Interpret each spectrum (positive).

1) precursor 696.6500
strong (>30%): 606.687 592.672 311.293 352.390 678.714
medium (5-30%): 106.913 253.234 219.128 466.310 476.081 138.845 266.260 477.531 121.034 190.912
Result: Tentative composition C43H86NO5+. RT = 4414 s

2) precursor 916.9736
strong (>30%): 243.174 898.967 [C62H124NO+ (H2O lost)] 340.355 [C22H46NO+] 244.177
medium (5-30%): 284.295 [C18H38NO+] 130.086 123.117 [C9H15+] 666.734 323.330 [C22H43O+] 898.666 300.325 [C19H42NO+] 874.659 109.101 [C8H13+] 111.117 [C8H15+] 97.101 [C7H13+] 842.936 [C59H120N+ (C3H6O2 lost)] 632.703 [C44H90N+] 898.001
Result: Tentative composition C62H126NO2+. RT = 4417 s

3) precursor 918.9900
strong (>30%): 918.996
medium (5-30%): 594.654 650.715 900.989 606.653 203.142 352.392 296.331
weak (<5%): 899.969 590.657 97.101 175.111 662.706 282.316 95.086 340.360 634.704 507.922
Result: Low-mass fragments fit 97.101 C7H13+, 95.086 C7H11+. RT = 4417 s

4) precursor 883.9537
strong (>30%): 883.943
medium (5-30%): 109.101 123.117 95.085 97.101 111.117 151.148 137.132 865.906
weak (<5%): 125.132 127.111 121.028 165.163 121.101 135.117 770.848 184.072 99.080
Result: Low-mass fragments fit 151.148 C11H19+, 137.132 C10H17+, 135.117 C10H15+, 125.132 C9H17+, 123.117 C9H15+, 121.101 C9H13+, 111.117 C8H15+, 109.101 C8H13+, 97.101 C7H13+, 95.085 C7H11+. RT = 4421 s

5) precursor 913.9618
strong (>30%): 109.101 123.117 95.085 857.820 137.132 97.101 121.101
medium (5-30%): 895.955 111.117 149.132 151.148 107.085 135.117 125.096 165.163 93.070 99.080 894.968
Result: Mass differences fit H2O to 895.955. Low-mass fragments fit 165.163 C12H21+, 151.148 C11H19+, 149.132 C11H17+, 137.132 C10H17+, 135.117 C10H15+, 123.117 C9H15+, 121.101 C9H13+, 111.117 C8H15+, 109.101 C8H13+, 107.085 C8H11+, 97.101 C7H13+, 95.085 C7H11+, 93.070 C7H9+. RT = 4422 s

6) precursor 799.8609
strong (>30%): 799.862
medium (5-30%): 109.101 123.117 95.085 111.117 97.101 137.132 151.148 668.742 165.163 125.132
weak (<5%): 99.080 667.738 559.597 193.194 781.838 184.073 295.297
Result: Low-mass fragments fit 165.163 C12H21+, 151.148 C11H19+, 137.132 C10H17+, 125.132 C9H17+, 123.117 C9H15+, 111.117 C8H15+, 109.101 C8H13+, 97.101 C7H13+, 95.085 C7H11+. RT = 4425 s

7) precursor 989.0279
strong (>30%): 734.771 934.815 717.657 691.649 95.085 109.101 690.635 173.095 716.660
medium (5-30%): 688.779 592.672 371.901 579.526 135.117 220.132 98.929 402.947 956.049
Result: Low-mass fragments fit 135.117 C10H15+, 109.101 C8H13+, 95.085 C7H11+. RT = 4426 s

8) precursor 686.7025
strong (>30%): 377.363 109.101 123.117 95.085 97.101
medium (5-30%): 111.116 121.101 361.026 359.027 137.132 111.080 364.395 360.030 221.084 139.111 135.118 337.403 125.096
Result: Low-mass fragments fit 137.132 C10H17+, 123.117 C9H15+, 121.101 C9H13+, 111.116 C8H15+, 109.101 C8H13+, 97.101 C7H13+, 95.085 C7H11+. RT = 4426 s

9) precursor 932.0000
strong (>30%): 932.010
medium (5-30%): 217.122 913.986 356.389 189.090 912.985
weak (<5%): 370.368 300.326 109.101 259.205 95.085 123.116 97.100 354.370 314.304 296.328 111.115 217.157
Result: Low-mass fragments fit 123.116 C9H15+, 109.101 C8H13+, 97.100 C7H13+, 95.085 C7H11+. RT = 4427 s

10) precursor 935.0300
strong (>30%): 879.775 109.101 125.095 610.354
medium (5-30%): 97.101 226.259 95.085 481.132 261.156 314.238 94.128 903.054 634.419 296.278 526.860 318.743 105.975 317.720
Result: Low-mass fragments fit 109.101 C8H13+, 97.101 C7H13+, 95.085 C7H11+. RT = 4428 s

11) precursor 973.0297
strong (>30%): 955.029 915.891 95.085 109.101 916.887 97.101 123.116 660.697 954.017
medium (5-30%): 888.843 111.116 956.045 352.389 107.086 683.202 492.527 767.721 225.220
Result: Low-mass fragments fit 123.116 C9H15+, 111.116 C8H15+, 109.101 C8H13+, 107.086 C8H11+, 97.101 C7H13+, 95.085 C7H11+. RT = 4430 s

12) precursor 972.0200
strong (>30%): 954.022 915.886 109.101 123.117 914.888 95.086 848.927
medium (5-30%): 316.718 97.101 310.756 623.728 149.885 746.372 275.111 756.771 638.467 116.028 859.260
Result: Low-mass fragments fit 123.117 C9H15+, 109.101 C8H13+, 97.101 C7H13+, 95.086 C7H11+. RT = 4434 s

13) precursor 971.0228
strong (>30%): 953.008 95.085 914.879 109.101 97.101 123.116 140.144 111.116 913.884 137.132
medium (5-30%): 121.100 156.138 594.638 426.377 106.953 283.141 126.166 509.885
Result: Low-mass fragments fit 156.138 C9H18NO+, 140.144 C9H18N+, 137.132 C10H17+, 123.116 C9H15+, 111.116 C8H15+, 109.101 C8H13+, 97.101 C7H13+, 95.085 C7H11+. RT = 4438 s

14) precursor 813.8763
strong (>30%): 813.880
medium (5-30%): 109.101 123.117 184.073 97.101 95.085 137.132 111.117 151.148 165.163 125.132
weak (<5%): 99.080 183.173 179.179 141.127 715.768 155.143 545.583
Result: Low-mass fragments fit 165.163 C12H21+, 155.143 C10H19O+, 151.148 C11H19+, 137.132 C10H17+, 125.132 C9H17+, 123.117 C9H15+, 111.117 C8H15+, 109.101 C8H13+, 97.101 C7H13+, 95.085 C7H11+. RT = 4440 s

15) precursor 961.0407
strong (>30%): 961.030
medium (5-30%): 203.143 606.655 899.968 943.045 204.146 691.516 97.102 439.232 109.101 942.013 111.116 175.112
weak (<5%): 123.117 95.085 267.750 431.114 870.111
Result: Low-mass fragments fit 123.117 C9H15+, 111.116 C8H15+, 109.101 C8H13+, 97.102 C7H13+, 95.085 C7H11+. RT = 4449 s

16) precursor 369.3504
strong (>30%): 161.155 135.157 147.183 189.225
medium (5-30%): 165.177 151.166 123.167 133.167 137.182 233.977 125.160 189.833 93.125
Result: Composition C27H45+; not identified further. This scan alone may not settle the call. Some main peaks are unassigned, so the spectrum may be mixed. RT = 4451 s

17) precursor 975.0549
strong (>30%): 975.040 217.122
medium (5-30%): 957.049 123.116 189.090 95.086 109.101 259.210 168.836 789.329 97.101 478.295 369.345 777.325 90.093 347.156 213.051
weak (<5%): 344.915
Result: Mass differences fit H2O to 957.049. Low-mass fragments fit 123.116 C9H15+, 109.101 C8H13+, 97.101 C7H13+, 95.086 C7H11+. RT = 4451 s

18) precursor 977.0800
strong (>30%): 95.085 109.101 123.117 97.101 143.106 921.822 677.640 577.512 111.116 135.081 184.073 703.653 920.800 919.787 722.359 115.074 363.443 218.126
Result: Low-mass fragments fit 135.081 C9H11O+, 123.117 C9H15+, 111.116 C8H15+, 109.101 C8H13+, 97.101 C7H13+, 95.085 C7H11+. RT = 4452 s

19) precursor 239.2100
strong (>30%): 182.154 [C11H20NO+ (C3H7N lost)] 239.211 [C14H27N2O+ (precursor)] 139.111 [C9H15O+ (C5H12N2 lost)] 196.169 [C12H22NO+ (C2H5N lost)]
medium (5-30%): 125.096 [C8H13O+ (C6H14N2 lost)] 222.185 [C14H24NO+ (NH3 lost)] 98.096 [C6H12N+ (C8H15NO lost)] 164.143 [C11H18N+ (C3H9NO lost)] 124.112 [C8H14N+ (C6H13NO lost)] 116.968 138.127 [C9H16N+ (C5H11NO lost)] 126.127 [C8H16N+ (C6H11NO lost)] 221.201 [C14H25N2+ (H2O lost)] 178.159 [C12H20N+ (C2H7NO lost)] 127.131 139.123 [C8H15N2+ (C6H12O lost)] 197.040 165.127 [C11H17O+ (C3H10N2 lost)]
Result: Likely formula C14H26N2O ([M+H]+, ion C14H27N2O+). RT = 4458 s

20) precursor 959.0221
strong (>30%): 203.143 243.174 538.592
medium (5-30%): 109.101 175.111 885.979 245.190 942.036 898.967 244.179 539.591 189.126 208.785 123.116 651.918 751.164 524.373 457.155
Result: Low-mass fragments fit 123.116 C9H15+, 109.101 C8H13+. RT = 4461 s

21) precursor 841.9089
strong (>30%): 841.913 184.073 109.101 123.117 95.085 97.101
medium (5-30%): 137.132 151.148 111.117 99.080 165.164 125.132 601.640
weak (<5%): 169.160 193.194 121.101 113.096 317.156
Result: Low-mass fragments fit 165.164 C12H21+, 151.148 C11H19+, 137.132 C10H17+, 125.132 C9H17+, 123.117 C9H15+, 111.117 C8H15+, 109.101 C8H13+, 97.101 C7H13+, 95.085 C7H11+. RT = 4465 s

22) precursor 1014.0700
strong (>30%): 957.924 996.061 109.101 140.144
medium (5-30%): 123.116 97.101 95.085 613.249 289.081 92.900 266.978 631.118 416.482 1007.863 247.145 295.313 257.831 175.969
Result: Mass differences fit H2O to 996.061. Low-mass fragments fit 140.144 C9H18N+, 123.116 C9H15+, 109.101 C8H13+, 97.101 C7H13+, 95.085 C7H11+. RT = 4469 s

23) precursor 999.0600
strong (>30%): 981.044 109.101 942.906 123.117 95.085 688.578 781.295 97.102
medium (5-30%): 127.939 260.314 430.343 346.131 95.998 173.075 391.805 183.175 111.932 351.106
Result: Low-mass fragments fit 123.117 C9H15+, 109.101 C8H13+, 97.102 C7H13+, 95.085 C7H11+. RT = 4469 s

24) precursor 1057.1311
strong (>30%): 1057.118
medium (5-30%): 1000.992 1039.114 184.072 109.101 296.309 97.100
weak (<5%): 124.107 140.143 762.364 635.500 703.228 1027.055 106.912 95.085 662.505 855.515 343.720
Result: Low-mass fragments fit 140.143 C9H18N+, 109.101 C8H13+, 95.085 C7H11+. RT = 4473 s

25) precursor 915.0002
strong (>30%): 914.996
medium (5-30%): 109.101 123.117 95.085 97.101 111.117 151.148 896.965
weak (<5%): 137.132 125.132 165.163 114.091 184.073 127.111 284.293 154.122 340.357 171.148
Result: Low-mass fragments fit 165.163 C12H21+, 151.148 C11H19+, 137.132 C10H17+, 125.132 C9H17+, 123.117 C9H15+, 111.117 C8H15+, 109.101 C8H13+, 97.101 C7H13+, 95.085 C7H11+. RT = 4486 s

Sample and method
Organism: Homo sapiens
Instrument: LTQ Orbitrap Velos
Preparation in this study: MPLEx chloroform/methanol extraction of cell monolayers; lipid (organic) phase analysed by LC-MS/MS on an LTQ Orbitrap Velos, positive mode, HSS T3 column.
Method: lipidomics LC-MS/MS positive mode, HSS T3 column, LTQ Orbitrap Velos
Material: primary human airway epithelial cells
Treatment: icMERS-CoV infection
Time: 48 h
Title: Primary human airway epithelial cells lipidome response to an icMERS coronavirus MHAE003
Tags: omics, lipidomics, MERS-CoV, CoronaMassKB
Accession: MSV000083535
